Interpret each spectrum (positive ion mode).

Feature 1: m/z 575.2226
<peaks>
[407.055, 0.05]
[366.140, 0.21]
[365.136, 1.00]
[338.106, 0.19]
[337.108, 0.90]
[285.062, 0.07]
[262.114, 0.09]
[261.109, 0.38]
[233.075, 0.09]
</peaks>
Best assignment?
Peaks explained: 285.062 C12H13O8+, 261.109 C13H18NaO4+. Likely formula C31H36O9 ([M+Na]+, ion C31H36NaO9+). Confidence 0.80. RT 136 s.

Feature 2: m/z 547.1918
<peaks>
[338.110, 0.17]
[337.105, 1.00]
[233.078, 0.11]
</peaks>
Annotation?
Candidate ion formulas, none certain: C26H31N2O11+ (score 0.09, explains 95%). RT 148 s.

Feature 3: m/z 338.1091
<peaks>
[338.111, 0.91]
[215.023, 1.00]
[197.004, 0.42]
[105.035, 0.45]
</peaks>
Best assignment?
Best ion formula, uncertain: C18H18NaO5+. What was isolated is the M+1 isotope of that ion. RT 155 s.

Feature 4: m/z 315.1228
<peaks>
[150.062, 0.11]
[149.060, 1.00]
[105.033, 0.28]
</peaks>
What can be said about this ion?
Fragments: 149.060 C9H9O2+, 105.033 C7H5O+. [M+H]+ of C18H18O5; best candidate, uncertain: Diethylene glycol dibenzoate, O=C(OCCOCCOC(=O)c1ccccc1)c1ccccc1. Confidence 0.56. RT 161 s.
Candidates for C18H18O5 [M+H]+, with the chance of each: Diethylene glycol dibenzoate, O=C(OCCOCCOC(=O)c1ccccc1)c1ccccc1 56%; not listed 44%

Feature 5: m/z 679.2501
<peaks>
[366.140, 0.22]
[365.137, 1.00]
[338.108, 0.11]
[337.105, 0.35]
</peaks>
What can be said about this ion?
Candidate ion formulas, none certain: C29H43O18+ (score 0.10, explains 100%). RT 164 s.

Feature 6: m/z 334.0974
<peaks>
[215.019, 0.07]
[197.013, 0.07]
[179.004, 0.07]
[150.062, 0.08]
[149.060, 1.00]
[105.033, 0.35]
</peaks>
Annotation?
Unknown. RT 171 s.

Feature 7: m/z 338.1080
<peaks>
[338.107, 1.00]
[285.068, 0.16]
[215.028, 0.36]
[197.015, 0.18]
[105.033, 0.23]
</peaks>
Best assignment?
Best ion formula, uncertain: C18H18NaO5+. What was isolated is the M+1 isotope of that ion. RT 186 s.

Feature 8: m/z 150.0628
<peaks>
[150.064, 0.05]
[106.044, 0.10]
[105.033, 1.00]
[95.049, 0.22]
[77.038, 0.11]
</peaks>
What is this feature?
Ion formula C9H9O2+; adduct and structure open. What was isolated is the M+1 isotope of that ion. Confidence 0.97. RT 196 s.

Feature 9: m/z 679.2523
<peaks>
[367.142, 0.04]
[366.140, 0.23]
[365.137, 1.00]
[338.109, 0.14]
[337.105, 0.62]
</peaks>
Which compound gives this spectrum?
Best ion formula, uncertain: C38H40NaO10+. This ion alone may not settle the call. Confidence 0.86. RT 197 s.

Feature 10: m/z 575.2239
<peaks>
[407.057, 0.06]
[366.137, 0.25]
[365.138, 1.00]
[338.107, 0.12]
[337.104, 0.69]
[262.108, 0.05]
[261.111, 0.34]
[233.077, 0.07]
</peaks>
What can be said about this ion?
Likely formula C31H36O9 ([M+Na]+, ion C31H36NaO9+). Confidence 0.80. RT 200 s.

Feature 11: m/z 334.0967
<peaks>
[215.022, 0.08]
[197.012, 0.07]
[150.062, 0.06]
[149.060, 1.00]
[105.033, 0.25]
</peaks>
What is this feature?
No confident match or formula. RT 200 s.

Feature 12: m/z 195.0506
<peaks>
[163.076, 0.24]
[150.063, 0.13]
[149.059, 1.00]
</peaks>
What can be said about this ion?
Candidate ion formulas, none certain: C7H7N4O3+ (score 0.10, explains 40%). RT 229 s.

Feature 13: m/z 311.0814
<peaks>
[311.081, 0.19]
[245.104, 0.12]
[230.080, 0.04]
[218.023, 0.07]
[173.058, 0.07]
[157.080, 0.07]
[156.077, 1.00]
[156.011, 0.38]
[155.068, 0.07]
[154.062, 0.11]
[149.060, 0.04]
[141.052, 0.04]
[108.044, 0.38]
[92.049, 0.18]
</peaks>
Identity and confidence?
Peaks explained: 156.077 C6H10N3O2+, 156.011 C6H6NO2S+, 108.044 C6H6NO+. [M+H]+ of C12H14N4O4S, probably Sulfadimethoxine, COc1cc(NS(=O)(=O)c2ccc(N)cc2)nc(OC)n1. Confidence 0.79. RT 232 s.
Candidates for C12H14N4O4S [M+H]+, with the chance of each: Sulfadimethoxine, COc1cc(NS(=O)(=O)c2ccc(N)cc2)nc(OC)n1 79%; sulphamoprine, COc1cc(OC)nc(NS(=O)(=O)c2ccc(N)cc2)n1 9%; Sulfadoxine, COc1ncnc(NS(=O)(=O)c2ccc(N)cc2)c1OC 5%; not listed 7%

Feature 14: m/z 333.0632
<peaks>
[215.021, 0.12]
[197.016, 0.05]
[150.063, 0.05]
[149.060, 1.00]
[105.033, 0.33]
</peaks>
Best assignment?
[M+Na]+ of C12H14N4O4S, probably Sulfadimethoxine, COc1cc(NS(=O)(=O)c2ccc(N)cc2)nc(OC)n1. This ion alone may not settle the call. Confidence 0.73. RT 234 s.

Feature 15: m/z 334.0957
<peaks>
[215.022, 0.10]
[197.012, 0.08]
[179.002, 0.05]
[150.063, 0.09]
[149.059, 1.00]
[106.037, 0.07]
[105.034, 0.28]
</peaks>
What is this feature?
No annotation. RT 237 s.

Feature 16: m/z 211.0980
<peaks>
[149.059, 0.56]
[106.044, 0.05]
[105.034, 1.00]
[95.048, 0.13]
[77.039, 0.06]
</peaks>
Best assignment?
Fragments: 149.059 C9H9O2+, 105.034 C7H5O+, 95.048 C6H7O+. Tentatively 2-(2-Hydroxyethoxy)ethyl benzoate, O=C(OCCOCCO)c1ccccc1 or a related isomer (C11H14O4, [M+H]+). Confidence 0.52. RT 245 s.
Candidates for C11H14O4 [M+H]+, with the chance of each: 2-(2-Hydroxyethoxy)ethyl benzoate, O=C(OCCOCCO)c1ccccc1 41%; not listed 59%

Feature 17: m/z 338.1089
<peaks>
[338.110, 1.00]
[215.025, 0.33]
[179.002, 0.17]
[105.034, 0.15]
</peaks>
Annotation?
Best ion formula, uncertain: C18H18NaO5+. What was isolated is the M+1 isotope of that ion. RT 263 s.

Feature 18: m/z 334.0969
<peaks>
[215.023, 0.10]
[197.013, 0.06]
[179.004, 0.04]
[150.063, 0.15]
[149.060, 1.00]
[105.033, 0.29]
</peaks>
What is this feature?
No annotation. RT 271 s.

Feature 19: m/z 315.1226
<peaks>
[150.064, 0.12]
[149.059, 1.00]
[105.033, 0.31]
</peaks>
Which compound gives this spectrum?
[M+H]+ of C18H18O5; best candidate, uncertain: Diethylene glycol dibenzoate, O=C(OCCOCCOC(=O)c1ccccc1)c1ccccc1. Confidence 0.56. RT 275 s.
Candidates for C18H18O5 [M+H]+, with the chance of each: Diethylene glycol dibenzoate, O=C(OCCOCCOC(=O)c1ccccc1)c1ccccc1 56%; not listed 44%

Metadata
Mass spectrometer: maXis
Preparation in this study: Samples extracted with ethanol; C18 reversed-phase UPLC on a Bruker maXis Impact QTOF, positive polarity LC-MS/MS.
Run type: standard
Material: standard mix
Method: C18 RP-UPLC maXis Impact positive mode
Tags: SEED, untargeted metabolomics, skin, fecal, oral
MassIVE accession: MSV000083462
